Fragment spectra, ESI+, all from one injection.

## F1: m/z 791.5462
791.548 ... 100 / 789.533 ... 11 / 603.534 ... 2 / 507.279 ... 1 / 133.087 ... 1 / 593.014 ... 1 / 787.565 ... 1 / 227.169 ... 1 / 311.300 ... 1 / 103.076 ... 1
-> Tentative composition C40H80NaO13+. This ion alone may not settle the call. It comes off at 472 s.

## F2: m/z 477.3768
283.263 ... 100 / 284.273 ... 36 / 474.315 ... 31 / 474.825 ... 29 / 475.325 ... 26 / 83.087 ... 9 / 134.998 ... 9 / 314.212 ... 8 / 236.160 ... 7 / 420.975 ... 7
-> Tentative composition C26H53O7+. This scan alone may not settle the call. It comes off at 445 s.

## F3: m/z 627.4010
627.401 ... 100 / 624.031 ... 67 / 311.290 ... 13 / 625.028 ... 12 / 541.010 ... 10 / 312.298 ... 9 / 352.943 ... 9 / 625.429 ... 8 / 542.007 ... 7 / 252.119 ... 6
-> No confident formula. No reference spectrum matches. It comes off at 461 s.

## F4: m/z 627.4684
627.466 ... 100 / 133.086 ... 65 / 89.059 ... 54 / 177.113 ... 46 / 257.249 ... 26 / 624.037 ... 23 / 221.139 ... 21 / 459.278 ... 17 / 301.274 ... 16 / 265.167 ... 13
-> Tentatively CCCCCCCCCCCCOCCOCCOCCOCCOCCOCCOCCOCCOCCOCCO or a related isomer (C32H66O11, [M+H]+). Class: Organooxygen compounds. This scan alone may not settle the call. It comes off at 384 s.
Candidates for C32H66O11 [M+H]+, with the chance of each: CCCCCCCCCCCCOCCOCCOCCOCCOCCOCCOCCOCCOCCOCCO: 0.34 | not listed: 0.66
Annotated peaks: 627.466 precursor | 459.278 C20H43O11+ | 301.274 C18H37O3+ | 177.113 C8H17O4+ | 133.086 C6H13O3+ | 89.059 C4H9O2+

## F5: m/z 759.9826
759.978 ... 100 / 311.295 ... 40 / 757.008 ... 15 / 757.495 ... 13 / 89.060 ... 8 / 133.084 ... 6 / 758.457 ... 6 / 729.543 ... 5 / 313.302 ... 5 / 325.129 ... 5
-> Fragments with one fitting formula: 89.060 C4H9O2+. Possible markers: 89.060 (polyethylene glycol unit). No confident formula. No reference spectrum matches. It comes off at 454 s.

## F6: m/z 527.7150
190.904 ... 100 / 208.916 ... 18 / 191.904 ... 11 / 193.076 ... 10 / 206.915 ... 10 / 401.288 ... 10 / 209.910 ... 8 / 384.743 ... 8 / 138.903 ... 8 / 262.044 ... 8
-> Likely inorganic or metal-containing ion. It comes off at 568 s.

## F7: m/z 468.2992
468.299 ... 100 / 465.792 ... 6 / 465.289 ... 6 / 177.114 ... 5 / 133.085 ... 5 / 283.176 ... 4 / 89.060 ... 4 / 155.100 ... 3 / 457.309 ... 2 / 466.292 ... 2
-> Fragments with one fitting formula: 89.060 C4H9O2+. Possible markers: 89.060 (polyethylene glycol unit). No confident formula. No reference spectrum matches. It comes off at 380 s.

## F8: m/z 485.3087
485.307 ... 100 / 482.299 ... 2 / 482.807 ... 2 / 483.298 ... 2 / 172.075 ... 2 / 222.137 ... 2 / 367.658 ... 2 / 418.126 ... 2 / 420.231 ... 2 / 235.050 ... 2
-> Ion formula C24H46NaO8+; adduct and structure open. This ion alone may not settle the call. It comes off at 320 s.

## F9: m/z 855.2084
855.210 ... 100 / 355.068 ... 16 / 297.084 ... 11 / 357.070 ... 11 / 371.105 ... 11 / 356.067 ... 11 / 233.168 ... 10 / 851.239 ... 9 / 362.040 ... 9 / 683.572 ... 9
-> Tentative composition C42H40NaO18+. This scan alone may not settle the call. It comes off at 556 s.

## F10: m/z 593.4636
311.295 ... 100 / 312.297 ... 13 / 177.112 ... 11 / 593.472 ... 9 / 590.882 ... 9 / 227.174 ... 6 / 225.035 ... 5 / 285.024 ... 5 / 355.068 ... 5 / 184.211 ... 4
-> Tentative composition C32H65O9+. This scan alone may not settle the call. It comes off at 477 s.
Annotated peaks: 311.295 C20H39O2+

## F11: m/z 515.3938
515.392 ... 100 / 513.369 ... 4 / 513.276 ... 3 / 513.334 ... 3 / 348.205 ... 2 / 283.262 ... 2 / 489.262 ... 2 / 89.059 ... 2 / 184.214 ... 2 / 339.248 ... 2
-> Tentative composition C27H56NaO7+. This scan alone may not settle the call. It comes off at 438 s.

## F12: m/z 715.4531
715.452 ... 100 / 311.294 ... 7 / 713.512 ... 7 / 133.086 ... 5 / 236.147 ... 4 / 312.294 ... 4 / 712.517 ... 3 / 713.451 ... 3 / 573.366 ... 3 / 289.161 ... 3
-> Fragments with one fitting formula: 133.086 C6H13O3+. Possible markers: 133.086 (polyethylene glycol unit). No confident formula. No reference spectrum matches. It comes off at 456 s.

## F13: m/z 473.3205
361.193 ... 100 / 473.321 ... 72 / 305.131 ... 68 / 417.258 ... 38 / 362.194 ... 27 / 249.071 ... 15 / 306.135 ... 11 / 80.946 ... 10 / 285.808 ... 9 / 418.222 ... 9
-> Precursor loses C4H8 to 417.258. Formula candidates: C36H41+ 0.08. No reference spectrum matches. It comes off at 492 s.

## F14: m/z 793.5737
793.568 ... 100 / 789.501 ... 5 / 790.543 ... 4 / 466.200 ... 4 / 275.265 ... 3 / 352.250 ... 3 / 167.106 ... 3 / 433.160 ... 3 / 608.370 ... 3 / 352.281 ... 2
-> Tentative composition C44H83NaO8P+. This ion alone may not settle the call. It comes off at 437 s.

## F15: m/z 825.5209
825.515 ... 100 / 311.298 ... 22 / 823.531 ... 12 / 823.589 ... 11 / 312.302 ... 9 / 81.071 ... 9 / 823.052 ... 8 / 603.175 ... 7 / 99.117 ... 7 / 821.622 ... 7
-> Fragments with one fitting formula: 99.117 C7H15+. No confident formula. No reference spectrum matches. It comes off at 452 s.

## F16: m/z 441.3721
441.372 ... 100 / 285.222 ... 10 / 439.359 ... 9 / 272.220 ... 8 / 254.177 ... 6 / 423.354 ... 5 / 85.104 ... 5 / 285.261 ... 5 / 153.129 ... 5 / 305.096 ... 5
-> Tentative composition C30H49O2+. It comes off at 472 s.

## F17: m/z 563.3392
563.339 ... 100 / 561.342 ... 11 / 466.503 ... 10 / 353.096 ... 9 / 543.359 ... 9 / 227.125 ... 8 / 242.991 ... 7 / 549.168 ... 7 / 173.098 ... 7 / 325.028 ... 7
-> Ion formula C26H52NaO11+; adduct and structure open. This ion alone may not settle the call. It comes off at 289 s.

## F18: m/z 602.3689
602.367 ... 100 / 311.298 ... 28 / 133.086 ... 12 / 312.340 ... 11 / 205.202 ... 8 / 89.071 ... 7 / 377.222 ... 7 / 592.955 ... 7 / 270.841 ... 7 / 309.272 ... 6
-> Fragments with one fitting formula: 133.086 C6H13O3+, 89.071 C3H9N2O+. Possible markers: 133.086 (polyethylene glycol unit). No confident formula. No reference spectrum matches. It comes off at 450 s.

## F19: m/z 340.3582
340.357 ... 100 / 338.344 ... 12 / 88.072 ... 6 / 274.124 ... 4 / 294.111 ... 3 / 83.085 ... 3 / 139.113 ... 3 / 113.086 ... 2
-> Tentative composition C22H46NO+. This scan alone may not settle the call. It comes off at 505 s.

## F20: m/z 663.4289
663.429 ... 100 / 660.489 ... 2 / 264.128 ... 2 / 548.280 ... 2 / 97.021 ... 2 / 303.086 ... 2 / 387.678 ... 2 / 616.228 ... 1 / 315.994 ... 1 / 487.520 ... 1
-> Tentative composition C32H64NaO12+. This ion alone may not settle the call. It comes off at 366 s.

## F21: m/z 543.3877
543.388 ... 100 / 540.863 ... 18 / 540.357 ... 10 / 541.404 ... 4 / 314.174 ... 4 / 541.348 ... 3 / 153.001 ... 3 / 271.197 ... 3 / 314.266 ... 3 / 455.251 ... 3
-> Tentative composition C28H56NaO8+. This ion alone may not settle the call. It comes off at 443 s.

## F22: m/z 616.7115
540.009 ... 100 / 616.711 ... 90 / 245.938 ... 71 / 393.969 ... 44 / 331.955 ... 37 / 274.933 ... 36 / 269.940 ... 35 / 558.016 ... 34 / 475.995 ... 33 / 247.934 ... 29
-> Likely inorganic or metal-containing ion. It comes off at 448 s.

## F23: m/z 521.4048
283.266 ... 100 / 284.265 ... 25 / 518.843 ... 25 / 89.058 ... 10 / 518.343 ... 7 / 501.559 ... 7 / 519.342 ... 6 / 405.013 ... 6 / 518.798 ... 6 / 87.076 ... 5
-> Tentative composition C28H57O8+. This scan alone may not settle the call. Some main peaks are unassigned, so the spectrum may be mixed. It comes off at 444 s.

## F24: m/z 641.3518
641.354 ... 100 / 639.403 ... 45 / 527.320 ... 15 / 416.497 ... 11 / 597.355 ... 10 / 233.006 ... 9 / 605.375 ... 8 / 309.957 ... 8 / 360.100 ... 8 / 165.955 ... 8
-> Precursor loses HCl to 605.375. No confident formula. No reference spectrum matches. It comes off at 370 s.

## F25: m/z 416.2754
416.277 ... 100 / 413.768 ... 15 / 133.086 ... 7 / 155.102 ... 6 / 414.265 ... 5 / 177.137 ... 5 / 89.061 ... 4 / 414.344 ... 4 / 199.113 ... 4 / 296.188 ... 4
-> Fragments with one fitting formula: 133.086 C6H13O3+. Possible markers: 133.086 (polyethylene glycol unit). No confident formula. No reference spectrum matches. It comes off at 419 s.

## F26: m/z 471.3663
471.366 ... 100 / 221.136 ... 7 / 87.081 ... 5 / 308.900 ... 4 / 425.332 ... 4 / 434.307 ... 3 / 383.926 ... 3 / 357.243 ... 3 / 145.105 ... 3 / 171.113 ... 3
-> Tentative composition C27H51O6+. This scan alone may not settle the call. It comes off at 440 s.

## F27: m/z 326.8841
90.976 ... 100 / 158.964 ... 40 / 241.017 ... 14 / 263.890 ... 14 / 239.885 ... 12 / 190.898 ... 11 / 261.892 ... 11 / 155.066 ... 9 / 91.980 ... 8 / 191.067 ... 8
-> Likely inorganic or metal-containing ion. It comes off at 628 s.

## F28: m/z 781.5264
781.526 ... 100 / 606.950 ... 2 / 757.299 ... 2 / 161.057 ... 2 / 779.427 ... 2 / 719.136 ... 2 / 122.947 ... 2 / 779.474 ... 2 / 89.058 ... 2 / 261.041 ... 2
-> Tentative composition C38H78NaO14+. This ion alone may not settle the call. It comes off at 376 s.

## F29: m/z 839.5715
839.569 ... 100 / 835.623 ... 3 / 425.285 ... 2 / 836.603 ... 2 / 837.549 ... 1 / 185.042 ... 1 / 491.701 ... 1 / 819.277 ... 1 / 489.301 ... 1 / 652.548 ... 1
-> Tentative composition C41H84NaO15+. This ion alone may not settle the call. It comes off at 394 s.

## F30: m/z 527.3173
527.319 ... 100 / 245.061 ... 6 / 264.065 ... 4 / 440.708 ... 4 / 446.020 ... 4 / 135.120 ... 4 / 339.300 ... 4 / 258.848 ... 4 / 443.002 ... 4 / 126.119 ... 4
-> Tentative composition C26H48NaO9+. This ion alone may not settle the call. It comes off at 342 s.

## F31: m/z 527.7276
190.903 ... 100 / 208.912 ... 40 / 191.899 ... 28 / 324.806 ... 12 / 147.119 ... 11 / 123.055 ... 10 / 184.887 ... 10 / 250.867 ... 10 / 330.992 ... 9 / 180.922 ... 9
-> Likely inorganic or metal-containing ion. It comes off at 541 s.
